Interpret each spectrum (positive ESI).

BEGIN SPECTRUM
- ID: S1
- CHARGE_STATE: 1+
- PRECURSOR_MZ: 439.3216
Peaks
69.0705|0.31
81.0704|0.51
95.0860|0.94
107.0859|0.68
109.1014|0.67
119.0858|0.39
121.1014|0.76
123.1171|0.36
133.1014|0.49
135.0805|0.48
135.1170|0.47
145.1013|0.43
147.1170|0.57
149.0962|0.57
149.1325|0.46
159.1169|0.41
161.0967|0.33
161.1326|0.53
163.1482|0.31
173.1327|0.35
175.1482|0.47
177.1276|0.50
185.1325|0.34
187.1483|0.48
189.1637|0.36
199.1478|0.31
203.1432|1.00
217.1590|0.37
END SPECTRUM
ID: By mass alone: 119.0858 C9H11+, 109.1014 C8H13+, 107.0859 C8H11+, 95.0860 C7H11+, 81.0704 C6H9+, 69.0705 C5H9+. No formula scored well. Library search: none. Retention 6.4 min.

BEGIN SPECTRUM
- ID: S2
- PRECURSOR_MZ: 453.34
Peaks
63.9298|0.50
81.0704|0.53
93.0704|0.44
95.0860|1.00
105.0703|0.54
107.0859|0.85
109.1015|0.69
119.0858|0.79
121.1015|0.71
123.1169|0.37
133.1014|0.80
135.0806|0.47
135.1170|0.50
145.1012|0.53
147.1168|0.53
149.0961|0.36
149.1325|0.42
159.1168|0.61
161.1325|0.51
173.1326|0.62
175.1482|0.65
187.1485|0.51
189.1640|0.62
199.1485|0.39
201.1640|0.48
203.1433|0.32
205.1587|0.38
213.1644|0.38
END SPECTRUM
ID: By mass alone: 119.0858 C9H11+, 109.1015 C8H13+, 107.0859 C8H11+, 105.0703 C8H9+, 95.0860 C7H11+, 93.0704 C7H9+, 81.0704 C6H9+. No formula scored well. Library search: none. Retention 6.4 min.

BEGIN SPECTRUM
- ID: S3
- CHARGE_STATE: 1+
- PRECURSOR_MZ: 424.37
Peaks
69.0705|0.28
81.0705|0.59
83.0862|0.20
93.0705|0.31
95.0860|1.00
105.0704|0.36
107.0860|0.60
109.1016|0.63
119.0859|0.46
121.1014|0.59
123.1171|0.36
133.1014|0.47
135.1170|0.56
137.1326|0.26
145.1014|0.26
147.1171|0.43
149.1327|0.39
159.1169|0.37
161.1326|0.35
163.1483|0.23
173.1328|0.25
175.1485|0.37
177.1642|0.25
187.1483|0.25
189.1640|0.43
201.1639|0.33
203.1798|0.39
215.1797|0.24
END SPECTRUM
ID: By mass alone: 137.1326 C10H17+, 119.0859 C9H11+, 109.1016 C8H13+, 107.0860 C8H11+, 105.0704 C8H9+, 95.0860 C7H11+, 93.0705 C7H9+, 83.0862 C6H11+, 81.0705 C6H9+, 69.0705 C5H9+. No formula scored well. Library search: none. Retention 6.4 min.

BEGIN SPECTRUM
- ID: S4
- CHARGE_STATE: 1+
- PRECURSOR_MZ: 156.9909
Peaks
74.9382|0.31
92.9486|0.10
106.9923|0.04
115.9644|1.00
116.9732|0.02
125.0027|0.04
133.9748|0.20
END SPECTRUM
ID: Reads as inorganic or metal-containing ion. Confidence 0.80. Retention 6.4 min.

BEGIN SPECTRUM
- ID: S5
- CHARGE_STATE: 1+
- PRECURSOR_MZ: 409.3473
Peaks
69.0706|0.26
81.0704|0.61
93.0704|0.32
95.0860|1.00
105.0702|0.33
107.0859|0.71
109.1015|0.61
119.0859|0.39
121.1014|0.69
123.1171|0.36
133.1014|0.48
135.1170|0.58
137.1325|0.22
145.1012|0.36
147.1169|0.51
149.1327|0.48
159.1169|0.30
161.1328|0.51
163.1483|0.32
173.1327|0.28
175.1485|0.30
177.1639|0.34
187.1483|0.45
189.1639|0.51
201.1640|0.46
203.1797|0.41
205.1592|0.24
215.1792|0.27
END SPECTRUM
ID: By mass alone: 137.1325 C10H17+, 119.0859 C9H11+, 109.1015 C8H13+, 107.0859 C8H11+, 105.0702 C8H9+, 95.0860 C7H11+, 93.0704 C7H9+, 81.0704 C6H9+, 69.0706 C5H9+. No formula scored well. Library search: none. Retention 6.4 min.

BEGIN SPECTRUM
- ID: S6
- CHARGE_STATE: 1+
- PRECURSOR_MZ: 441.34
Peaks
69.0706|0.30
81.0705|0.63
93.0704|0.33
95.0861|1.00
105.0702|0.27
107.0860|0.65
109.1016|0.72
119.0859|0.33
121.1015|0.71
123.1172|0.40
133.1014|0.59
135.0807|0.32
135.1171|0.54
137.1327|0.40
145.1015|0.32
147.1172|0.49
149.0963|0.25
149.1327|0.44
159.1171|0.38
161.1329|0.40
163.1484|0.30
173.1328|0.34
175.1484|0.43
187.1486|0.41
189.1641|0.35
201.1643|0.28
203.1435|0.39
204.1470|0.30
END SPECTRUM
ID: By mass alone: 137.1327 C10H17+, 119.0859 C9H11+, 109.1016 C8H13+, 107.0860 C8H11+, 105.0702 C8H9+, 95.0861 C7H11+, 93.0704 C7H9+, 81.0705 C6H9+, 69.0706 C5H9+. No formula scored well. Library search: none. Retention 6.4 min.

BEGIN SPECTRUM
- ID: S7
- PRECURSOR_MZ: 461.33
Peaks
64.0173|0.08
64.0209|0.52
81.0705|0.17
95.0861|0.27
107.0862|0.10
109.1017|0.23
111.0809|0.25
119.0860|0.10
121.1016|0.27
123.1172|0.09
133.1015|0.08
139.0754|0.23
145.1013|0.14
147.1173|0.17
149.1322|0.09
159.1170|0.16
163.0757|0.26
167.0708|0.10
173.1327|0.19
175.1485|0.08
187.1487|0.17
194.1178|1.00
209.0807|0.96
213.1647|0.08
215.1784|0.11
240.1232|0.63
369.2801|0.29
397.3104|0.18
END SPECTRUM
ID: By mass alone: 119.0860 C9H11+, 109.1017 C8H13+, 107.0862 C8H11+, 95.0861 C7H11+, 81.0705 C6H9+. No formula scored well. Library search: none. Retention 6.4 min.

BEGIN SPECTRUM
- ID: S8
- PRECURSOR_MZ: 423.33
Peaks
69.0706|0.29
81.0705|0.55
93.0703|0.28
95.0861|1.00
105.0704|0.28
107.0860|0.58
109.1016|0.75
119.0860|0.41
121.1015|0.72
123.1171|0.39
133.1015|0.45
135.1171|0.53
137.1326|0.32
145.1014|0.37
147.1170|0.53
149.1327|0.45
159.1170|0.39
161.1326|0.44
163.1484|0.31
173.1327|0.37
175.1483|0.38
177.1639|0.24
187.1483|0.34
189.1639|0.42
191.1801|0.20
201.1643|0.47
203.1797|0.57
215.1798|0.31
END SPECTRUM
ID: By mass alone: 137.1326 C10H17+, 119.0860 C9H11+, 109.1016 C8H13+, 107.0860 C8H11+, 105.0704 C8H9+, 95.0861 C7H11+, 93.0703 C7H9+, 81.0705 C6H9+, 69.0706 C5H9+. No formula scored well. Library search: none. Retention 6.4 min.

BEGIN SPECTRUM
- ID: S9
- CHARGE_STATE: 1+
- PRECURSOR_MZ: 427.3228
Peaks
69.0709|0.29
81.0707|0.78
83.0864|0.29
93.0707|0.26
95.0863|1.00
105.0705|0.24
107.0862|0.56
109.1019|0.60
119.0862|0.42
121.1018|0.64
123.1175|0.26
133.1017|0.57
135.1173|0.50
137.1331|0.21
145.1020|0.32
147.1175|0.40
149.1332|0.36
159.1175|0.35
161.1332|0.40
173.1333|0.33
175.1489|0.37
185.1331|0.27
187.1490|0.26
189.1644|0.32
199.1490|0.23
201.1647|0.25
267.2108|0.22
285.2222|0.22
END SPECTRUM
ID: By mass alone: 137.1331 C10H17+, 119.0862 C9H11+, 109.1019 C8H13+, 107.0862 C8H11+, 105.0705 C8H9+, 95.0863 C7H11+, 93.0707 C7H9+, 83.0864 C6H11+, 81.0707 C6H9+, 69.0709 C5H9+. No formula scored well. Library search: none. Retention 6.4 min.

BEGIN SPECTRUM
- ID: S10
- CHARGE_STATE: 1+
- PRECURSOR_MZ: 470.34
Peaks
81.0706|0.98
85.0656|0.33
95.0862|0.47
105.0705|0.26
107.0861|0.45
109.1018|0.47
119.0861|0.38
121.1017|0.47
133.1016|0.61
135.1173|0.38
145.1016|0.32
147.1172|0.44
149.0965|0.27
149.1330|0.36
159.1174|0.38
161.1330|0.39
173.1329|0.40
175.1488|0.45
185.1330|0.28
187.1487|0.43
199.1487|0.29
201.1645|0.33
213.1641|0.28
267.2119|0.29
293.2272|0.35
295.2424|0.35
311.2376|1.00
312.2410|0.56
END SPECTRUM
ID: By mass alone: 119.0861 C9H11+, 109.1018 C8H13+, 107.0861 C8H11+, 105.0705 C8H9+, 95.0862 C7H11+, 85.0656 C5H9O+, 81.0706 C6H9+. No formula scored well. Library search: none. Retention 6.4 min.

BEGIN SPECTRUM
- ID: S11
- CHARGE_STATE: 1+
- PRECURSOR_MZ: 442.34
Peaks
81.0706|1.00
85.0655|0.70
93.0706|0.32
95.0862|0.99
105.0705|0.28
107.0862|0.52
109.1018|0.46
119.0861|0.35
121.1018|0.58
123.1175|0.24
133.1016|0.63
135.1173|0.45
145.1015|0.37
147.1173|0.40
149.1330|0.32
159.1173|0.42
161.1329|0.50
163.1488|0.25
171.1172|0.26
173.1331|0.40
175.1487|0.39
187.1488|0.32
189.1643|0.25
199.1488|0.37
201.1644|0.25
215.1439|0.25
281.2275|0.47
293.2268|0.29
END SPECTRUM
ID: Best ion formula, uncertain: C29H45O3+. What was isolated is the M+1 isotope of that ion. Confidence 0.75. Retention 6.4 min.

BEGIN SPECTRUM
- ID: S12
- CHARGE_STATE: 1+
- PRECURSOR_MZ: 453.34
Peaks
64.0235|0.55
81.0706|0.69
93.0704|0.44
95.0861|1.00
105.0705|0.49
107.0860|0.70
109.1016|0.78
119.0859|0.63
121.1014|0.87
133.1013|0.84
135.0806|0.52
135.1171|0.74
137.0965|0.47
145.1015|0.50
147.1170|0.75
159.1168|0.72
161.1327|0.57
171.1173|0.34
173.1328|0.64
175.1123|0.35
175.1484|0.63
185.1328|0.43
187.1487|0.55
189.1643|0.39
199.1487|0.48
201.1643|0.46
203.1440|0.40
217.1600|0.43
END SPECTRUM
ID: By mass alone: 171.1173 C13H15+, 119.0859 C9H11+, 109.1016 C8H13+, 107.0860 C8H11+, 105.0705 C8H9+, 95.0861 C7H11+, 93.0704 C7H9+, 81.0706 C6H9+. No formula scored well. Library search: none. Retention 6.4 min.

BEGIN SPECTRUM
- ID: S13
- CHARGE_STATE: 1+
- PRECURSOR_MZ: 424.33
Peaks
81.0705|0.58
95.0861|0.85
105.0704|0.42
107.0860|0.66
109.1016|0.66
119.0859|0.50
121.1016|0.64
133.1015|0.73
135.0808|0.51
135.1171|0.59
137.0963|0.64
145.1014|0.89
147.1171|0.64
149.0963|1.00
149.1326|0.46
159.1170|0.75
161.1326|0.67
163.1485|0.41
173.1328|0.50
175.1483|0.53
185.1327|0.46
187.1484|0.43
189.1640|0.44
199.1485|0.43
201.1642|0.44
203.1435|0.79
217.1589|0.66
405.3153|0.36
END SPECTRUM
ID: Best ion formula, uncertain: C29H43O2+. What was isolated is the M+1 isotope of that ion. Confidence 0.57. Retention 6.4 min.

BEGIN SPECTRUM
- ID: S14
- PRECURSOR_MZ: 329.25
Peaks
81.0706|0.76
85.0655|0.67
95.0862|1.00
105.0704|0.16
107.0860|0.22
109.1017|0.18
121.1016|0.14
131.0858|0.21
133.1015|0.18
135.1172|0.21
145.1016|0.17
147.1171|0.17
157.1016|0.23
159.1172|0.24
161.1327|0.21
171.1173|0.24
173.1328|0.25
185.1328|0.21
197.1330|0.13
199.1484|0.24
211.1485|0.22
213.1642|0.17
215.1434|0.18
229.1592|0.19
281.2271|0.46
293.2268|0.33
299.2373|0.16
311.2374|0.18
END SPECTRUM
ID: By mass alone: 171.1173 C13H15+, 157.1016 C12H13+, 131.0858 C10H11+, 109.1017 C8H13+, 107.0860 C8H11+, 105.0704 C8H9+, 95.0862 C7H11+, 85.0655 C5H9O+, 81.0706 C6H9+. No formula scored well. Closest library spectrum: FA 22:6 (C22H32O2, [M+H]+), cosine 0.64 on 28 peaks; too weak to name it. Retention 6.4 min.

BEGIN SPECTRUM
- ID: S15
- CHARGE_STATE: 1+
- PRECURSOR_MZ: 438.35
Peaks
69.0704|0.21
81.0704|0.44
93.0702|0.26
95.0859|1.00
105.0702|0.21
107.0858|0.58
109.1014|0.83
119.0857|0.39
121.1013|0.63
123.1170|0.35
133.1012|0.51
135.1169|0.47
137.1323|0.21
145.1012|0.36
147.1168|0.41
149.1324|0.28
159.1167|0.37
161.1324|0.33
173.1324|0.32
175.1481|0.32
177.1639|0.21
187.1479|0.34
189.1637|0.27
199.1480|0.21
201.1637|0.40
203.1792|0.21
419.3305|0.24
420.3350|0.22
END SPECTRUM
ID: By mass alone: 137.1323 C10H17+, 119.0857 C9H11+, 109.1014 C8H13+, 107.0858 C8H11+, 105.0702 C8H9+, 95.0859 C7H11+, 93.0702 C7H9+, 81.0704 C6H9+, 69.0704 C5H9+. No formula scored well. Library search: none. Retention 6.4 min.

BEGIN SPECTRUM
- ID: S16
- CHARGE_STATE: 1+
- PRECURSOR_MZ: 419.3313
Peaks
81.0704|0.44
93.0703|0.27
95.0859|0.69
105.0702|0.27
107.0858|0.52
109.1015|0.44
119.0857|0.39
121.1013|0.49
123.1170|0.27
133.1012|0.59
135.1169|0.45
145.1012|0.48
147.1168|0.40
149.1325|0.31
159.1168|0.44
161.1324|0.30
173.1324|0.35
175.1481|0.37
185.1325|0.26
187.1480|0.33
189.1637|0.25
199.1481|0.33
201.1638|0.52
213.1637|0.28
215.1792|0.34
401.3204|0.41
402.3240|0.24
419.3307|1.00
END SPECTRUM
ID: By mass alone: 119.0857 C9H11+, 109.1015 C8H13+, 107.0858 C8H11+, 105.0702 C8H9+, 95.0859 C7H11+, 93.0703 C7H9+, 81.0704 C6H9+. No formula scored well. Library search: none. Retention 6.4 min.

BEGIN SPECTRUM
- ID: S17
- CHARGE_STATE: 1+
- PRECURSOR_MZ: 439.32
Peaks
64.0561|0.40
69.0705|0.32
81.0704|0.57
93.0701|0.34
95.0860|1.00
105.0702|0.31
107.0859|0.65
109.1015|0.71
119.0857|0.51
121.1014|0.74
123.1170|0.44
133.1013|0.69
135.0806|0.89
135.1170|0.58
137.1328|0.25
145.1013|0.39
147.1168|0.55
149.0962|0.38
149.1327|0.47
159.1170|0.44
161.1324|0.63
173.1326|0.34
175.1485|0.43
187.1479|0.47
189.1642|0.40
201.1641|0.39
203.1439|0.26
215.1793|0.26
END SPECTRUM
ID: By mass alone: 137.1328 C10H17+, 119.0857 C9H11+, 109.1015 C8H13+, 107.0859 C8H11+, 105.0702 C8H9+, 95.0860 C7H11+, 93.0701 C7H9+, 81.0704 C6H9+, 69.0705 C5H9+. No formula scored well. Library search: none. Retention 6.5 min.

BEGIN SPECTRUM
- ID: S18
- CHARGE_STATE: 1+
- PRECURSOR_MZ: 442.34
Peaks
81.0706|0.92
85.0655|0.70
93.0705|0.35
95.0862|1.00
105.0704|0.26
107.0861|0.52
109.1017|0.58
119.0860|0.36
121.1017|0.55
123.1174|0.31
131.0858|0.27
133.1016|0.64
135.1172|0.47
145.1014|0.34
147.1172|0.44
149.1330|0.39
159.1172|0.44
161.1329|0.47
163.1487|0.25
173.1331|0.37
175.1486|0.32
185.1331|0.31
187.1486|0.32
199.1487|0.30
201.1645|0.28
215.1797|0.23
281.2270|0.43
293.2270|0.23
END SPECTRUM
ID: Ion C29H45O3+, likely [M+H]+ of C29H44O3; structure open. What was isolated is the M+1 isotope of that ion. Confidence 0.73. Retention 6.5 min.

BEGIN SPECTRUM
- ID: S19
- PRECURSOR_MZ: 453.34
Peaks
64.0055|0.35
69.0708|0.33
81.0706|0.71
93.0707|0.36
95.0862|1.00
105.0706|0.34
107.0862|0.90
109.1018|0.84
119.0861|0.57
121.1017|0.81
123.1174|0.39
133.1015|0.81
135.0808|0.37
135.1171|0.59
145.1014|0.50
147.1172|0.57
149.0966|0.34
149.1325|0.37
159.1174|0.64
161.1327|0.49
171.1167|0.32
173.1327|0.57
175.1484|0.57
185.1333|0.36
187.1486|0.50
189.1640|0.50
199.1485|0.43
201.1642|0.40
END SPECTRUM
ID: By mass alone: 171.1167 C13H15+, 119.0861 C9H11+, 109.1018 C8H13+, 107.0862 C8H11+, 105.0706 C8H9+, 95.0862 C7H11+, 93.0707 C7H9+, 81.0706 C6H9+, 69.0708 C5H9+. No formula scored well. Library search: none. Retention 6.5 min.

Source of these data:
Organism or sample type: Euphorbiaceae
MS platform: Q-Exactive Plus
Preparation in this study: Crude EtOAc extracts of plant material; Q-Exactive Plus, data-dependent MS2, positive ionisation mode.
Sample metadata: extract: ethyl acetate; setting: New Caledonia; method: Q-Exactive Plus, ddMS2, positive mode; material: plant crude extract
Dataset: New Caledonian Euphorbiaceae part1
Accession: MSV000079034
